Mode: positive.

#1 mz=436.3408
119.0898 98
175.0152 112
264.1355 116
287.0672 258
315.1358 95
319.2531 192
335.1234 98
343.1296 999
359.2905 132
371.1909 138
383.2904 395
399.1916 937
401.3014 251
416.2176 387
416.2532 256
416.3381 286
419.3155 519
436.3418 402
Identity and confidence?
Ion formula probably C26H46NO4+. Some main peaks are unassigned, so the spectrum may be mixed. RT = 1.0 min

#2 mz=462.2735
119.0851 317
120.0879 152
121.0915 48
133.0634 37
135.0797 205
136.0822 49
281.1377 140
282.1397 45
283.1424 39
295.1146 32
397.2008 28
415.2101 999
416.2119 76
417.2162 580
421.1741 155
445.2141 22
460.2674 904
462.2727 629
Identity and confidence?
Precursor loses C2H7N to 417.2162. Low-mass fragments fit 119.0851 C9H11+. RT = 0.9 min

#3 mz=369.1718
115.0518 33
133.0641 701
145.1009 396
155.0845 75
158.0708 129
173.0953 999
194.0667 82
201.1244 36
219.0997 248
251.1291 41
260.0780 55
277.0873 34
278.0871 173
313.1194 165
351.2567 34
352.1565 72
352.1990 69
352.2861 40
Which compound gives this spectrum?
Low-mass fragments fit 158.0708 C9H8N3+, 155.0845 C12H11+, 145.1009 C11H13+. RT = 1.0 min

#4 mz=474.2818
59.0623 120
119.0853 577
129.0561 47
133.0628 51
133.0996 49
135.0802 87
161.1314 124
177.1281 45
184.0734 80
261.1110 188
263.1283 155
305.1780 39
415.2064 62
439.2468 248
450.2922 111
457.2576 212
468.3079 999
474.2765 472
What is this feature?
Low-mass fragments fit 161.1314 C12H17+, 135.0802 C9H11O+, 119.0853 C9H11+. RT = 1.1 min

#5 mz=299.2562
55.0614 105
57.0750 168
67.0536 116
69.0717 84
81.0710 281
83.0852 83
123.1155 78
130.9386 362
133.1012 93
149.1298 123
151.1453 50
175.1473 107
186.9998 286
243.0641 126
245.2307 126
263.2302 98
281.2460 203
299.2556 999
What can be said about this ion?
Precursor loses H2O to 281.2460. Low-mass fragments fit 83.0852 C6H11+, 67.0536 C5H7+. RT = 1.0 min

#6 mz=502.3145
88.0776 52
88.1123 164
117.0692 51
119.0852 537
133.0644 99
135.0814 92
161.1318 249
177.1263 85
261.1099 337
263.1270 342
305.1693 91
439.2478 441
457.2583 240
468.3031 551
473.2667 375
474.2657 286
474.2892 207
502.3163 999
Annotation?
Low-mass fragments fit 161.1318 C12H17+, 119.0852 C9H11+, 117.0692 C9H9+, 88.1123 C5H14N+. RT = 1.1 min

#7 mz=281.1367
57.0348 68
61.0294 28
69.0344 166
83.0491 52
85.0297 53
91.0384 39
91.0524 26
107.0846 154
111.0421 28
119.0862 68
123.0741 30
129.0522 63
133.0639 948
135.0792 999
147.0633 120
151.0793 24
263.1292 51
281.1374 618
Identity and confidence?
Precursor loses C6H10O4 to 135.0792. Low-mass fragments fit 107.0846 C8H11+, 83.0491 C5H7O+. RT = 0.8 min

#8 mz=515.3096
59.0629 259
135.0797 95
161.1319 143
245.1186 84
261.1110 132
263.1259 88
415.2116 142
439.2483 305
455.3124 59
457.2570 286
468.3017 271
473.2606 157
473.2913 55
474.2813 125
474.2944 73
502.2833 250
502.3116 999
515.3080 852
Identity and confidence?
Precursor loses C3H6 to 473.2606. Low-mass fragments fit 161.1319 C12H17+. RT = 1.1 min

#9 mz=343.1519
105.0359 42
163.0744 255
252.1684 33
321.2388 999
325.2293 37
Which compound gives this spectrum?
Ion formula probably C20H23O5+. This scan alone may not settle the call. Some main peaks are unassigned, so the spectrum may be mixed. RT = 1.0 min

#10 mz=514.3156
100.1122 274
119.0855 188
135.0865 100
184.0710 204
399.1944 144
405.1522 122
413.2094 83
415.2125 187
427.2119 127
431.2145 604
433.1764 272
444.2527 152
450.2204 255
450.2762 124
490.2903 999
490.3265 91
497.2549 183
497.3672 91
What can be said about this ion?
Low-mass fragments fit 119.0855 C9H11+, 100.1122 C6H14N+. RT = 1.0 min

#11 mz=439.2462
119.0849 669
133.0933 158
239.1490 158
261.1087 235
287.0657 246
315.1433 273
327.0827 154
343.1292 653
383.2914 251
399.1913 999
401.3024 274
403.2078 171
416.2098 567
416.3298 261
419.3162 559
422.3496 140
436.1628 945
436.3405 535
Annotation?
Low-mass fragments fit 119.0849 C9H11+. RT = 1.0 min

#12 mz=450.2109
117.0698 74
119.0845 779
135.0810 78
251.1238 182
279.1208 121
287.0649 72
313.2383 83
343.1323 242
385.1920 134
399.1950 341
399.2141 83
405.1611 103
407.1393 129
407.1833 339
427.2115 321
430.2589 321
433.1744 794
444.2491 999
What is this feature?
Low-mass fragments fit 119.0845 C9H11+, 117.0698 C9H9+. RT = 1.0 min

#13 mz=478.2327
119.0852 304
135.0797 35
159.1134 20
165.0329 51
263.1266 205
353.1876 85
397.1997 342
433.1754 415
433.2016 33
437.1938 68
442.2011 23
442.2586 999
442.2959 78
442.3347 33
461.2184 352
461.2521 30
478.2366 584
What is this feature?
Precursor loses C2H7N to 433.1754. Low-mass fragments fit 119.0852 C9H11+. RT = 1.0 min

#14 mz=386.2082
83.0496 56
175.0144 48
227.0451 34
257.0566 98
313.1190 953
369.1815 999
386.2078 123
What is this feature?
Ion formula probably C19H33NO5P+. (p = 0.57). RT = 0.8 min.
Fragment ions: 386.2078 precursor | 369.1815 C19H30O5P+ | 313.1190 C15H22O5P+ | 257.0566 C11H14O5P+ | 175.0144 C6H8O4P+ | 83.0496 C5H7O+

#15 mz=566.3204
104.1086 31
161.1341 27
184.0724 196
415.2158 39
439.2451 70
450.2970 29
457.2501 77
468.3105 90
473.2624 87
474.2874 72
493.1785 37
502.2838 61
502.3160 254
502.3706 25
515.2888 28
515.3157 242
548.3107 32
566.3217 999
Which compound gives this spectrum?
Ion formula C28H50NNaO7P+; adduct and structure open. This scan alone may not settle the call. RT = 1.1 min

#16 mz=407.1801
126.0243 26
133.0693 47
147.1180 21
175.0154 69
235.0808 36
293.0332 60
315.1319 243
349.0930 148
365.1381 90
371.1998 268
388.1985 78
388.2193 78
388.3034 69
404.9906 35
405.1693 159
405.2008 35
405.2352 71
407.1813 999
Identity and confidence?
Ion formula probably C23H28NaO5+. Another ion of the same compound would help confirm this. RT = 1.0 min

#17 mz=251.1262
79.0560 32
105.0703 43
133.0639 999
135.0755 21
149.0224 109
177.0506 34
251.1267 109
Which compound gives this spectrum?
Likely formula C14H18O4 ([M+H]+, ion C14H19O4+). Class: Benzene and substituted derivatives. (p = 0.81). RT = 1.0 min.
Fragment ions: 251.1267 precursor | 149.0224 C8H5O3+ | 133.0639 C9H9O+ | 105.0703 C8H9+

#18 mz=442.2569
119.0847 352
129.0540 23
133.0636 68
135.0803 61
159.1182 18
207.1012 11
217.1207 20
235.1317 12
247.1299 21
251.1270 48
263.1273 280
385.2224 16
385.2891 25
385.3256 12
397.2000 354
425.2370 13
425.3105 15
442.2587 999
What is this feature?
Ion formula probably C26H36NO5+. (p = 0.56). RT = 1.0 min.
Fragment ions: 442.2587 precursor | 397.2000 C24H29O5+ | 263.1273 C15H19O4+ | 251.1270 C14H19O4+ | 135.0803 C9H11O+ | 133.0636 C9H9O+ | 129.0540 C6H9O3+ | 119.0847 C9H11+

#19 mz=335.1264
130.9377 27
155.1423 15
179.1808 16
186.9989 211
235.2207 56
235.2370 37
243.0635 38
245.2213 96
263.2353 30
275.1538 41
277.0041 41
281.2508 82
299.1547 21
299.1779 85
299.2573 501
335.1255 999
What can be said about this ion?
Ion formula C19H20NaO4+; adduct and structure open. Another ion of the same compound would help confirm this. RT = 1.0 min

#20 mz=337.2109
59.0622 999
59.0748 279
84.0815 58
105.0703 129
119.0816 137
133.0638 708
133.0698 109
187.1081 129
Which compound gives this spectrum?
Low-mass fragments fit 119.0816 C4H11N2O2+, 105.0703 C8H9+. RT = 1.1 min

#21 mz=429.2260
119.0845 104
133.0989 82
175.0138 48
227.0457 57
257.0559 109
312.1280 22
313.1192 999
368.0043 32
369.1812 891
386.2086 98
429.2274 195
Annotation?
Ion formula probably C25H33O6+. This scan alone may not settle the call. RT = 0.8 min

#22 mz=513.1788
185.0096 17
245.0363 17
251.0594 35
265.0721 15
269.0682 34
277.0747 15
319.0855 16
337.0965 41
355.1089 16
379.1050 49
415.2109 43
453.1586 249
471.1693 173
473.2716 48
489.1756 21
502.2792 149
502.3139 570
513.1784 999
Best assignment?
Precursor loses C2H2O to 471.1693, C2H4O2 to 453.1586. RT = 0.8 min

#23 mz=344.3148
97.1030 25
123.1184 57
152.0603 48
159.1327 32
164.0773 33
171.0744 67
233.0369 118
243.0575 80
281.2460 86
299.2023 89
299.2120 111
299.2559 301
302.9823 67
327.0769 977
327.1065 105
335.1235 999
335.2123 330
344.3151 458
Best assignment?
Ion formula probably C20H42NO3+. Some main peaks are unassigned, so the spectrum may be mixed. RT = 1.0 min

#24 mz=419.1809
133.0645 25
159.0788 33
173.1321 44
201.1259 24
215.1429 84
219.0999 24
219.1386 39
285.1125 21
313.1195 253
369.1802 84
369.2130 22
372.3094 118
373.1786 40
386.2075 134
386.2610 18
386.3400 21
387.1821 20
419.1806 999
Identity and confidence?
Low-mass fragments fit 173.1321 C13H17+. RT = 1.1 min

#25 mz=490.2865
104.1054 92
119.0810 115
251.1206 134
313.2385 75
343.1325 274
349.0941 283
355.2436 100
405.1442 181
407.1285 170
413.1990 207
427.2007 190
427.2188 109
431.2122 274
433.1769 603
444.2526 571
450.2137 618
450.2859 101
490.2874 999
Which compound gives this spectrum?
Precursor loses C3H9N to 431.2122. Low-mass fragments fit 119.0810 C4H11N2O2+. RT = 1.0 min

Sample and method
Organism or sample type: Mus musculus
Study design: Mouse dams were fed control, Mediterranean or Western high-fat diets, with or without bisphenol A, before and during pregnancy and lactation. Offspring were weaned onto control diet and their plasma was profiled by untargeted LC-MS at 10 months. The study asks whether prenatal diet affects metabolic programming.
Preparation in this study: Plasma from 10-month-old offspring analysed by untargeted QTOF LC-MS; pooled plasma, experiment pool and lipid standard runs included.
Material: plasma
Time: 10 months
Treatment: maternal Western diet plus BPA
Study: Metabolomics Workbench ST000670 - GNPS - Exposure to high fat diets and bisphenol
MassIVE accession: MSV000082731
